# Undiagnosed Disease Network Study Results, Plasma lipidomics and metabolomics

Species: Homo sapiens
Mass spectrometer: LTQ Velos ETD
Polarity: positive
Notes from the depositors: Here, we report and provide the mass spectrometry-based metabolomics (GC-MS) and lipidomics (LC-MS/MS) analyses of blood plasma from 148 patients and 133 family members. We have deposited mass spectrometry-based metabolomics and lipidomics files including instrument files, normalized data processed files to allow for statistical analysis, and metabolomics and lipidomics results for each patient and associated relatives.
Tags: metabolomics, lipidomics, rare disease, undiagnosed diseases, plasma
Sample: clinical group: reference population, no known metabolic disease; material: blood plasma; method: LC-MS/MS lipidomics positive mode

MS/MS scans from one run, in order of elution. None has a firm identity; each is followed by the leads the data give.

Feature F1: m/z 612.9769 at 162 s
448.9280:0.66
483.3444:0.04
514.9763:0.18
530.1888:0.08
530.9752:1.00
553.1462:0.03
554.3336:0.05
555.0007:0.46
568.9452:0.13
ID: Likely inorganic or metal-containing ion. A better scan would help confirm this. Estimated probability 0.77.

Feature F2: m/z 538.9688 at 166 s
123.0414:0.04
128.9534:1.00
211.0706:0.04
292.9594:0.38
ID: Likely inorganic or metal-containing ion. Estimated probability 0.80.

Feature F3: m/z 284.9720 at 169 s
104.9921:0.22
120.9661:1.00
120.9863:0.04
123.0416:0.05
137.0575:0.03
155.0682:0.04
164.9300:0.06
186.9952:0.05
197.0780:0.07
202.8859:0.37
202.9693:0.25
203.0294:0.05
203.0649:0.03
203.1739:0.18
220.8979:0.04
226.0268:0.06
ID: Likely inorganic or metal-containing ion. Estimated probability 0.80.

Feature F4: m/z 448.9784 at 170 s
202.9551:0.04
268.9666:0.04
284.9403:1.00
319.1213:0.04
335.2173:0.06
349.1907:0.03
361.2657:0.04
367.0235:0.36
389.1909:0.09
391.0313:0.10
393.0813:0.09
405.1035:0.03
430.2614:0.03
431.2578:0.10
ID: Likely inorganic or metal-containing ion. A better scan would help confirm this. Estimated probability 0.78.

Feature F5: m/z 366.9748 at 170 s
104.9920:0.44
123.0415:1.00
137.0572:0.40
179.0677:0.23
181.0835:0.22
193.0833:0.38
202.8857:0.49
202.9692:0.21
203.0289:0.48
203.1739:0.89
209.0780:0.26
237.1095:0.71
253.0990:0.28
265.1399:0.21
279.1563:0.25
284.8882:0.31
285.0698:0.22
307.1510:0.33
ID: Probably not a sample metabolite as such: salt cluster ion, C6H12O10PNa4+. A better scan would help confirm this. Estimated probability 0.70.

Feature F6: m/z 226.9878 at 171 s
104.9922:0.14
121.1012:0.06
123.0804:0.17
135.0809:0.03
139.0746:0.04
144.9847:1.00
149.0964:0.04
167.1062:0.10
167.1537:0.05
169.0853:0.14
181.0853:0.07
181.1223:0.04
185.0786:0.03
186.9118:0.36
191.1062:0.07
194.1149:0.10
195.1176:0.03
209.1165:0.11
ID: Likely inorganic or metal-containing ion. A better scan would help confirm this. Estimated probability 0.78.

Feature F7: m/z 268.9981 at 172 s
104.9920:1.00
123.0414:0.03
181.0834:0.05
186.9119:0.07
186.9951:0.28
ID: Ion formula probably C10H7Cl2N4O+. A better scan would help confirm this.

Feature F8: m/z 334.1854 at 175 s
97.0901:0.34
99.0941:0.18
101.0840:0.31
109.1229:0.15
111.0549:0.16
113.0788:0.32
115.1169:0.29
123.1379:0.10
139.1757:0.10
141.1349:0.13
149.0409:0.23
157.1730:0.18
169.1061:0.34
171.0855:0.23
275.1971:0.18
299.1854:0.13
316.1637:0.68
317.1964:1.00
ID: Ion formula C15H28NO7+; adduct and structure open. A better scan would help confirm this. Much of the strong signal is not assigned to this ion.

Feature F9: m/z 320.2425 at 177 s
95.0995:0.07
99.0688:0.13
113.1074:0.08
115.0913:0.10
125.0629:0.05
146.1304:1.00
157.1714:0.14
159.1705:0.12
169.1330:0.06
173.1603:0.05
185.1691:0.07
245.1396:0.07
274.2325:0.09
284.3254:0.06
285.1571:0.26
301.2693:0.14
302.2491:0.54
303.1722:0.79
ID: Ion formula probably C16H34NO5+. Much of the strong signal is not assigned to this ion.

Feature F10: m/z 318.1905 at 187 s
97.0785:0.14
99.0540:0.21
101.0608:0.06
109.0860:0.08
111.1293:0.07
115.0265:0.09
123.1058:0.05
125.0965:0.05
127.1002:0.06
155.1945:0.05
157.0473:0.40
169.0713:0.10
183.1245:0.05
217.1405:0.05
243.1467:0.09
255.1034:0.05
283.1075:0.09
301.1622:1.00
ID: Ion formula probably C15H28NO6+. A better scan would help confirm this.

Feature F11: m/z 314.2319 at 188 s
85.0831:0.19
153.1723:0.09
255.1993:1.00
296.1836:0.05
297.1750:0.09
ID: Ion formula probably C17H32NO4+. A better scan would help confirm this. Much of the strong signal is not assigned to this ion.

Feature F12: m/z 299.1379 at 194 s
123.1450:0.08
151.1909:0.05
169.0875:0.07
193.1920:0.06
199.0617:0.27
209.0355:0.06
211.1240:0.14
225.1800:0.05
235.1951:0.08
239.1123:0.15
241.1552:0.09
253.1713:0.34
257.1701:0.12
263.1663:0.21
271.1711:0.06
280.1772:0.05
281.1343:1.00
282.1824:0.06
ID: Ion formula probably C17H19N2O3+. Much of the strong signal is not assigned to this ion.

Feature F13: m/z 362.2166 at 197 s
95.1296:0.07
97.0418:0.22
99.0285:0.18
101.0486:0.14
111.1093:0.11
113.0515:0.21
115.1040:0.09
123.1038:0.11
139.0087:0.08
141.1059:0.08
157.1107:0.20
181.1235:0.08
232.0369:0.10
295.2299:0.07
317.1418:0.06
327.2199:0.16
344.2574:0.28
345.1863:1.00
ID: Ion formula C17H32NO7+; adduct and structure open. A better scan would help confirm this.

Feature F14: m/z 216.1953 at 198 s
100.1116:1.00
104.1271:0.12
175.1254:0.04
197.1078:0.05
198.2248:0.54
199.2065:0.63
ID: Ion formula C12H26NO2+; adduct and structure open. A better scan would help confirm this. Much of the strong signal is not assigned to this ion.

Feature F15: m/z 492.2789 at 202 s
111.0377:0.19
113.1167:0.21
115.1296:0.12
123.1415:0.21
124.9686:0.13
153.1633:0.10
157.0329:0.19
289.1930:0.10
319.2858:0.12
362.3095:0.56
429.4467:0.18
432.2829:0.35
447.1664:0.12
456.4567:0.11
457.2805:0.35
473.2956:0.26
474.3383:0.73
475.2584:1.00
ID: Ion formula C23H42NO10+; adduct and structure open. A better scan would help confirm this.

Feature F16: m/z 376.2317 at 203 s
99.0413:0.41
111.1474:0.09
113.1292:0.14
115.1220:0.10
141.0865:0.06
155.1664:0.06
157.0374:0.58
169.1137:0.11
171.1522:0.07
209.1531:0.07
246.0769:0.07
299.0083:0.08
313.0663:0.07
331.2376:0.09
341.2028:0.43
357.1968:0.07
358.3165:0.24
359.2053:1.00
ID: Ion formula C18H34NO7+; adduct and structure open. A better scan would help confirm this. Estimated probability 0.91.
Assigned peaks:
157.0374 C6H7NO4+•
209.1531 C13H21O2+ (C5H13NO5 lost)
359.2053 C18H31O7+ (NH3 lost)

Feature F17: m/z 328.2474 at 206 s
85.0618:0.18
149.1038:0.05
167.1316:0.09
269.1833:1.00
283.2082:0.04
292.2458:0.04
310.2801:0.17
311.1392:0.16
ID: Ion formula C18H34NO4+; adduct and structure open. A better scan would help confirm this. Much of the strong signal is not assigned to this ion.

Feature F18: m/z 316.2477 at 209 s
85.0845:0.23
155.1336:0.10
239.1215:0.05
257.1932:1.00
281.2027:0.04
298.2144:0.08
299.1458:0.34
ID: Ion formula probably C17H34NO4+. A better scan would help confirm this. Much of the strong signal is not assigned to this ion.

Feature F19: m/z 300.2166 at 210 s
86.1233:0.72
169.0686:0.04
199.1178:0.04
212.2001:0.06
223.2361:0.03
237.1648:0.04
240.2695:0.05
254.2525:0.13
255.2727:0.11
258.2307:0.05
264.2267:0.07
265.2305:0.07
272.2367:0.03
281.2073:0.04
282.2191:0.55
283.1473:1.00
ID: Ion formula probably C16H30NO4+. A better scan would help confirm this. Much of the strong signal is not assigned to this ion.

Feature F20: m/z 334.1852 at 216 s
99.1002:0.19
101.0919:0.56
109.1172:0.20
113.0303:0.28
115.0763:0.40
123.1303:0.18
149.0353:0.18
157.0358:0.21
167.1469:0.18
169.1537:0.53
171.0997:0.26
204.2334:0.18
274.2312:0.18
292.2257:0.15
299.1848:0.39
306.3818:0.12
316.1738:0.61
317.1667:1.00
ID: Ion formula C15H28NO7+; adduct and structure open. A better scan would help confirm this. Much of the strong signal is not assigned to this ion.

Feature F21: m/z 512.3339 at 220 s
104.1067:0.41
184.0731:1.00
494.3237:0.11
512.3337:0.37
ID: Tentatively the lipid LPC 16:0;O (C24H50NO8P, [M+H]+). Estimated probability 0.99.
Assigned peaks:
104.1067 C5H14NO+
184.0731 C5H15NO4P+
494.3237 C24H49NO7P+ (H2O lost)
512.3337 C24H51NO8P+ precursor

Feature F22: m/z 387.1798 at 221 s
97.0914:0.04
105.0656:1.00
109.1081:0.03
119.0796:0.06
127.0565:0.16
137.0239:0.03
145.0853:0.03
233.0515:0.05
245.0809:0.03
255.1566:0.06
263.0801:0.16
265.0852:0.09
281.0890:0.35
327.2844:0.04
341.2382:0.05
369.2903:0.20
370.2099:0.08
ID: Ion formula probably C22H27O6+. Much of the strong signal is not assigned to this ion.

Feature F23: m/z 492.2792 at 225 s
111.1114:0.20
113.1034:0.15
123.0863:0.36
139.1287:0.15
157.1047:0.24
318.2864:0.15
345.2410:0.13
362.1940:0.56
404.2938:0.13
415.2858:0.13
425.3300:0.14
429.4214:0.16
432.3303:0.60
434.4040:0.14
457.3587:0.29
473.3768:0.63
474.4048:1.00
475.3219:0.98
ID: Ion formula C23H42NO10+; adduct and structure open. A better scan would help confirm this. Much of the strong signal is not assigned to this ion.

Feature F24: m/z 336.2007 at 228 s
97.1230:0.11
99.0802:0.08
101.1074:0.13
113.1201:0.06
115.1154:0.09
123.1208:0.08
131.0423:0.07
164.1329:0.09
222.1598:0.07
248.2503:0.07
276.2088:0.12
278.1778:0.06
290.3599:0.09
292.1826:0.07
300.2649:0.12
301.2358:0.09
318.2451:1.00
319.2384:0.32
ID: Ion formula probably C15H30NO7+. This ion alone may not settle the call. Much of the strong signal is not assigned to this ion.

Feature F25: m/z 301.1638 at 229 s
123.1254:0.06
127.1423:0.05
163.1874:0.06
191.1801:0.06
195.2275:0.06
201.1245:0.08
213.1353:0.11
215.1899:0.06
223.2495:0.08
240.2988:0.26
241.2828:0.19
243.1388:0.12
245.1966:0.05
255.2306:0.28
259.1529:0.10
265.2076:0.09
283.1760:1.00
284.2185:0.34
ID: Ion formula C15H25O6+; adduct and structure open. This ion alone may not settle the call. Much of the strong signal is not assigned to this ion.
